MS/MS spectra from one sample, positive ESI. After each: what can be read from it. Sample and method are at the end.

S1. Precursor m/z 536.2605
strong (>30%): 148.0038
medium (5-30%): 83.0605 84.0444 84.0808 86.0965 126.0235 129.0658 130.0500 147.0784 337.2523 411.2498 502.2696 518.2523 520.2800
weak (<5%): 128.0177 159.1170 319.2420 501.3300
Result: Ion C26H43NNaO7S+, likely [M+Na]+ of C26H43NO7S; structure open. This scan alone may not settle the call. Observed at 203 s.
Peaks:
84.0444 C4H6NO+
84.0808 C5H10N+
86.0965 C5H12N+
130.0500 C5H8NO3+
147.0784 C8H12NaO+
159.1170 C12H15+
411.2498 C24H36NaO4+
518.2523 C26H41NNaO6S+

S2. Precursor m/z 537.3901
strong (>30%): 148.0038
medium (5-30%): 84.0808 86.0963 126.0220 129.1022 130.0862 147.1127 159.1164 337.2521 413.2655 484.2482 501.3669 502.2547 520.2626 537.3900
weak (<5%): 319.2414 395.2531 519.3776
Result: [M+H]+ of C30H52N2O6; probably Lys-CA, CC(CCC(=O)NC(CCCCN)C(=O)O)C1CCC2C3C(O)CC4CC(O)CCC4(C)C3CC(O)C12C or a near isomer. Likely class: Steroids and steroid derivatives. Observed at 210 s.
Candidates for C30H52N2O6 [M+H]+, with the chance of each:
Lys-CA, CC(CCC(=O)NC(CCCCN)C(=O)O)C1CCC2C3C(O)CC4CC(O)CCC4(C)C3CC(O)C12C 0.30
other 0.70
Peaks:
84.0808 C5H10N+
86.0963 C5H12N+
129.1022 C6H13N2O+
130.0862 C6H12NO2+
147.1127 C6H15N2O2+
159.1164 C12H15+
395.2531 C21H35N2O5+
413.2655 C21H37N2O6+
501.3669 C30H49N2O4+
519.3776 C30H51N2O5+
537.3900 C30H53N2O6+ (precursor)

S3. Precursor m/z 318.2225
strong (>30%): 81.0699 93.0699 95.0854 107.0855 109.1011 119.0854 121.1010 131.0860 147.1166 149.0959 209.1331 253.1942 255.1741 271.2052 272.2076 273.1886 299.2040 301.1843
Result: Fragments with one fitting formula: 147.1166 C11H15+, 131.0860 C10H11+, 121.1010 C9H13+, 119.0854 C9H11+, 109.1011 C8H13+, 107.0855 C8H11+, 95.0854 C7H11+, 93.0699 C7H9+, 81.0699 C6H9+. Observed at 212 s.

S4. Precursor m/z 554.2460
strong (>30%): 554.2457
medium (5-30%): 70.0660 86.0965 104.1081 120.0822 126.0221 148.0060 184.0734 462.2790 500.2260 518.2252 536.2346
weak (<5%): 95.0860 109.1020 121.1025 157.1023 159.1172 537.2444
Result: Losses from the precursor: H2O to 536.2346, 2 H2O to 518.2252. Fragments with one fitting formula: 159.1172 C12H15+, 157.1023 C12H13+, 109.1020 C8H13+, 104.1081 C5H14NO+, 95.0860 C7H11+, 86.0965 C5H12N+, 70.0660 C4H8N+. Often a marker: 104.1081 (choline), 70.0660 (proline immonium); isomers are possible. Observed at 215 s.

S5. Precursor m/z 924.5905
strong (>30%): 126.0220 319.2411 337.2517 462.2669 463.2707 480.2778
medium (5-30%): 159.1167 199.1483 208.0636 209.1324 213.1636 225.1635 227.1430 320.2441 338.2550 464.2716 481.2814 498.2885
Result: Fragments with one fitting formula: 159.1167 C12H15+. Observed at 215 s.

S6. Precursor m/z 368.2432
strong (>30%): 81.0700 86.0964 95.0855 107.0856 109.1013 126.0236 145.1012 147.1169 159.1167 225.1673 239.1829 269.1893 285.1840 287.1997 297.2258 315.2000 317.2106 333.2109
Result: Best ion formula, uncertain: C20H34NO5+. Observed at 217 s.

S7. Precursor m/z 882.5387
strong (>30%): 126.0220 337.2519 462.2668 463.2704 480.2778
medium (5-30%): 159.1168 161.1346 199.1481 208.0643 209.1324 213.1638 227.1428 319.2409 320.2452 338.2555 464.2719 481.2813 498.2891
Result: Fragments with one fitting formula: 159.1168 C12H15+. Observed at 218 s.

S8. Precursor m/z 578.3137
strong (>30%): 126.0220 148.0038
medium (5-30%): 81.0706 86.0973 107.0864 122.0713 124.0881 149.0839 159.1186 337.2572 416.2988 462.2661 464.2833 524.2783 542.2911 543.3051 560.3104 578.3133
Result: Best ion formula, uncertain: C29H49NNaO7S+. Observed at 231 s.
Peaks:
81.0706 C6H9+
86.0973 C5H12N+
107.0864 C8H11+
126.0220 C2H8NO3S+
578.3133 C29H49NNaO7S+ (precursor)

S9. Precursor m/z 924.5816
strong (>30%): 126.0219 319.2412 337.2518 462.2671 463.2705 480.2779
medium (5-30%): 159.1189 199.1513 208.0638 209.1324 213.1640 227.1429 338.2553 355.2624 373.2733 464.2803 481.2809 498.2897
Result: Unknown. Observed at 259 s.

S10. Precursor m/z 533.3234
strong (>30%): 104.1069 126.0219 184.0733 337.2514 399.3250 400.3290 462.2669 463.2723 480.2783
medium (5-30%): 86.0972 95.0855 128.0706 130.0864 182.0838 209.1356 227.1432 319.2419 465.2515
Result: Fragments with one fitting formula: 104.1069 C5H14NO+, 95.0855 C7H11+, 86.0972 C5H12N+. Often a marker: 104.1069 (choline); isomers are possible. Tentative formulas, best first: C26H49N2O7S+, score 0.17. Observed at 270 s.

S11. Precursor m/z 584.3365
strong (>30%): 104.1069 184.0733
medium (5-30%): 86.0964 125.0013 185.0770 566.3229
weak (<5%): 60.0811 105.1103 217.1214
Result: A weak lead: LPC 22:6;O, C30H50NO8P, [M+H]+. Observed at 270 s.
Peaks:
60.0811 C3H10N+
86.0964 C5H12N+
104.1069 C5H14NO+
184.0733 C5H15NO4P+
566.3229 C30H49NO7P+

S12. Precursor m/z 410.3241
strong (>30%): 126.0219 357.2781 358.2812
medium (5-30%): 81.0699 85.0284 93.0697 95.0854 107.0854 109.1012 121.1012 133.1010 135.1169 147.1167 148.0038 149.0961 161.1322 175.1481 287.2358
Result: Best ion formula, uncertain: C24H44NO4+. Observed at 318 s.
Candidates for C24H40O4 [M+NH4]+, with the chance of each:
Hyodeoxycholic acid, CC(CCC(=O)O)C1CCC2C3CC(O)C4CC(O)CCC4(C)C3CCC12C 0.07
Deoxycholic acid, CC(CCC(=O)O)C1CCC2C3CCC4CC(O)CCC4(C)C3CC(O)C12C 0.04
other 0.89
Peaks:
81.0699 C6H9+
85.0284 C4H5O2+
93.0697 C7H9+
95.0854 C7H11+
107.0854 C8H11+
109.1012 C8H13+
121.1012 C9H13+
133.1010 C10H13+
135.1169 C10H15+
147.1167 C11H15+
149.0961 C10H13O+
161.1322 C12H17+
175.1481 C13H19+
357.2781 C24H37O2+

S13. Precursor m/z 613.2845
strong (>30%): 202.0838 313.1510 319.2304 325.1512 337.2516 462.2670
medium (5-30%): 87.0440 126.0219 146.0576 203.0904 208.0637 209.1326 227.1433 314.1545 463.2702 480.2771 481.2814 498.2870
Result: Tentatively 3-Sulfocholyltaurine, CC(CCC(=O)NCCS(=O)(=O)O)C1CCC2C3C(O)CC4CC(OS(=O)(=O)O)CCC4(C)C3CC(O)C12C or a related isomer (C26H45NO10S2, [M+NH4]+). This scan alone may not settle the call. Observed at 325 s.
Candidates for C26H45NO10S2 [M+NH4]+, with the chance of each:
3-Sulfocholyltaurine, CC(CCC(=O)NCCS(=O)(=O)O)C1CCC2C3C(O)CC4CC(OS(=O)(=O)O)CCC4(C)C3CC(O)C12C 0.12
CC(CCC(=O)NCCS(=O)(=O)O)C1CCC2C3C(OS(=O)(=O)O)CC4CC(O)CCC4(C)C3CC(O)C12C 0.07
other 0.81
Peaks:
87.0440 C4H7O2+
126.0219 C2H8NO3S+
208.0637 C7H14NO4S+
227.1433 C16H19O+
319.2304 C17H35O3S+

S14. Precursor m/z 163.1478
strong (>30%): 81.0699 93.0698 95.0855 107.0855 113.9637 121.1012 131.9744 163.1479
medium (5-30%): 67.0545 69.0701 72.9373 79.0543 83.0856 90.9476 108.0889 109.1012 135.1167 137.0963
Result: The ion is C12H19+. May be an in-source fragment. Observed at 328 s.
Peaks:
67.0545 C5H7+
69.0701 C5H9+
79.0543 C6H7+
81.0699 C6H9+
83.0856 C6H11+
93.0698 C7H9+
95.0855 C7H11+
107.0855 C8H11+
109.1012 C8H13+
121.1012 C9H13+
135.1167 C10H15+
163.1479 C12H19+ (precursor)

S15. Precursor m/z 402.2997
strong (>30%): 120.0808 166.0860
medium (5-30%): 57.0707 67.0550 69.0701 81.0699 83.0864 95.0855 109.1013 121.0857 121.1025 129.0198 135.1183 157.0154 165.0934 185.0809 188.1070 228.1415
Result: The ion is C25H40NO3+. This scan alone may not settle the call. Observed at 341 s.
Peaks:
57.0707 C4H9+
67.0550 C5H7+
69.0701 C5H9+
81.0699 C6H9+
83.0864 C6H11+
95.0855 C7H11+
109.1013 C8H13+
120.0808 C8H10N+
166.0860 C9H12NO2+
188.1070 C12H14NO+

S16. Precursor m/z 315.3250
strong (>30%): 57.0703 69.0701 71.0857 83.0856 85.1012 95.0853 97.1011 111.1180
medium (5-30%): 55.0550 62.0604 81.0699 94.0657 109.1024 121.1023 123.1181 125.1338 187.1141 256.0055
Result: Best ion formula, uncertain: C20H43O2+. Observed at 341 s.
Peaks:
55.0550 C4H7+
57.0703 C4H9+
69.0701 C5H9+
71.0857 C5H11+
81.0699 C6H9+
83.0856 C6H11+
85.1012 C6H13+
95.0853 C7H11+
97.1011 C7H13+
109.1024 C8H13+
111.1180 C8H15+

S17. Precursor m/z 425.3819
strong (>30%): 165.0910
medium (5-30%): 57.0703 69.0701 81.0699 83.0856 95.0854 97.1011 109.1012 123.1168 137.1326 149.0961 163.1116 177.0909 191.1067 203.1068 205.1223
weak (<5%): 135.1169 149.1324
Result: Fragments with one fitting formula: 137.1326 C10H17+, 123.1168 C9H15+, 109.1012 C8H13+, 97.1011 C7H13+, 95.0854 C7H11+, 83.0856 C6H11+, 81.0699 C6H9+, 69.0701 C5H9+, 57.0703 C4H9+. Observed at 346 s.

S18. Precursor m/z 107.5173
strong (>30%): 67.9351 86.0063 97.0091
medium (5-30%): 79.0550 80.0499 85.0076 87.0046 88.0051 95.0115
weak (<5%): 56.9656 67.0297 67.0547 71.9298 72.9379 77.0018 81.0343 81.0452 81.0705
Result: Unassigned. Observed at 540 s.

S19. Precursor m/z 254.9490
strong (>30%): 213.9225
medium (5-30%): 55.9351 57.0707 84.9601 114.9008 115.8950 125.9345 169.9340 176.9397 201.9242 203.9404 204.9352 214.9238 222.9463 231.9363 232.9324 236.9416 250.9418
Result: Likely inorganic or metal-containing ion. Observed at 540 s.

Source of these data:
Source: Mus musculus
Mass spectrometer: Q-Exactive
Preparation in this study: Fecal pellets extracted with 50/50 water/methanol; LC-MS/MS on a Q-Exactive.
Treatment: room air control
Material: feces
Cage: 11
Dose: 4 weeks
Genotype: LDLR knockout
Setting: On counter
Medium: high-fat diet
Extract: 50/50 water/methanol
Latitude and longitude as deposited: 32.84 N, 117.26 W
Time: collection 6
Title: Mouse Fecal Metabolites
Repository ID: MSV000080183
